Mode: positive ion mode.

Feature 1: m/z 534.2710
(70.066;34.3) "C4H8N+"
(84.082;21.2) "C5H10N+"
(201.139;11.5) "C13H17N2+"
(297.121;18.6) "C15H18N2NaO3+"
(311.101;37.3) "C15H16N2NaO4+"
(394.175;45.6) "C20H25N3NaO4+"
(421.185;9.8) "C21H26N4NaO4+"
(424.186;59.6) "C21H27N3NaO5+"
(507.259;100.0) "C26H36N4NaO5+"
(534.270;74.8) "C27H37N5NaO5+ precursor"
Result: Ion C27H37N5NaO5+, likely [M+Na]+ of C27H37N5O5; structure open. This ion alone may not settle the call. (p = 0.81). Observed at 744 s.

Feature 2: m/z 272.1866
(109.102;7.2) "C8H13+"
(116.987;4.2)
(130.066;18.0)
(139.076;6.0) "C8H11O2+"
(158.060;46.7)
(195.138;100.0) "C12H19O2+"
(255.160;53.5) "C14H23O4+"
Result: Ion C14H26NO4+, likely [M+NH4]+ of C14H22O4; structure open. (p = 0.90). Observed at 730 s.

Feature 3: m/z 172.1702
(57.071;1.5) "C4H9+ from *CCCC"
(60.045;5.5) "C2H6NO+"
(74.097;0.9) "C4H12N+"
(98.976;1.4)
(116.108;17.8) "C6H14NO+ from *N(CCCC)C(C)=O"
(130.159;15.7) "C8H20N+"
(158.017;0.8)
(172.170;100.0) "C10H22NO+ precursor"
Result: [M+H]+ of C10H21NO, probably N,N-Dibutylacetamide, CCCCN(CCCC)C(C)=O. (p = 0.71). Observed at 746 s.
Chance of each structure for C10H21NO [M+H]+: N,N-Dibutylacetamide, CCCCN(CCCC)C(C)=O: 0.71; other: 0.29

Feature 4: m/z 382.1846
(51.056;2.0)
(61.066;2.1)
(70.066;11.0) "C4H8N+"
(83.877;2.0)
(84.937;2.1)
(125.883;2.2)
(177.125;4.9) "C10H18NaO+"
(253.142;18.6) "C12H22NaO4+"
(261.312;2.3)
(293.898;2.4)
(326.681;2.9)
(350.160;3.8) "C16H25NNaO6+"
(363.113;2.6)
(382.185;100.0) "C17H29NNaO7+ precursor"
Result: Ion C17H29NNaO7+, likely [M+Na]+ of C17H29NO7; structure open. This ion alone may not settle the call. (p = 0.72). Observed at 737 s.

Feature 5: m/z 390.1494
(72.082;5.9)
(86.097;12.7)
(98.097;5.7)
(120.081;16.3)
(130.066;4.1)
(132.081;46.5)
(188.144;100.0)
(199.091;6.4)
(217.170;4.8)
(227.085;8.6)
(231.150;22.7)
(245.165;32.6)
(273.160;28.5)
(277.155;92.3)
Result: Formula candidates: C19H24N3O4S+, score 0.55. If right, neutral C19H23N3O4S, [M+H]+. If C19H24N3O4S+: peaks explained: 277.155 C15H21N2O3+, 273.160 C16H21N2O2+, 245.165 C15H21N2O+, 231.150 C14H19N2O+, 227.085 C10H15N2O2S+, 217.170 C14H21N2+, 199.091 C9H15N2OS+, 188.144 C13H18N+, 132.081 C9H10N+, 130.066 C9H8N+, 120.081 C8H10N+, 98.097 C6H12N+, 86.097 C5H12N+, 72.082 C4H10N+. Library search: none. Observed at 732 s.

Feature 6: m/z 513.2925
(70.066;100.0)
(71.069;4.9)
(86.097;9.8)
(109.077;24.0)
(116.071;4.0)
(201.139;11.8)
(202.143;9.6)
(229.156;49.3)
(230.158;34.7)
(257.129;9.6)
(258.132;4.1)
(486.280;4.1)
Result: Best ion formula, uncertain: C27H38N5O5+. The selected precursor is its M+1 isotope peak. (p = 0.60). Observed at 737 s.

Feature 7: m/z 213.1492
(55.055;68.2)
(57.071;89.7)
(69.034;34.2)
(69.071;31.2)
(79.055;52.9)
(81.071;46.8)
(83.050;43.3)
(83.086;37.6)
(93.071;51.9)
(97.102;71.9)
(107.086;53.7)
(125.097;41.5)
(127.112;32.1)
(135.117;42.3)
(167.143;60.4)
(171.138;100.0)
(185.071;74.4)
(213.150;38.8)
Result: Mass differences fit C2H2O to 171.138, CH2O2 to 167.143. By mass alone: 171.138 C10H19O2+, 167.143 C11H19O+, 135.117 C10H15+, 127.112 C8H15O+, 125.097 C8H13O+, 107.086 C8H11+, 97.102 C7H13+, 93.071 C7H9+, 83.086 C6H11+, 83.050 C5H7O+, 81.071 C6H9+, 79.055 C6H7+. No formula scored well. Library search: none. Observed at 736 s.

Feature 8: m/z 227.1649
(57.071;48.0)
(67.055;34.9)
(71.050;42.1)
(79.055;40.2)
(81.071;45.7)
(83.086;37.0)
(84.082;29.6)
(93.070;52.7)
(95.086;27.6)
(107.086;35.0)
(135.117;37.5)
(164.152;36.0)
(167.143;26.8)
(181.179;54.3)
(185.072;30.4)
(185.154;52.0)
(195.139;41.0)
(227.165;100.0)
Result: Mass differences fit CH4O to 195.139, C2H2O to 185.154, C2H4O2 to 167.143. By mass alone: 167.143 C11H19O+, 135.117 C10H15+, 107.086 C8H11+, 95.086 C7H11+, 93.070 C7H9+. No formula scored well. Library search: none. Observed at 746 s.

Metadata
Source: Pseudomonas donghuensis
Acquired on: Q Exactive
Preparation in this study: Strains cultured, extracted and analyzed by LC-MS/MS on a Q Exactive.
Strain: HYS
Project: Tiny Earth JGI strains Batch 1
Tags: Tiny Earth, JGI, Antibiotic Discovery
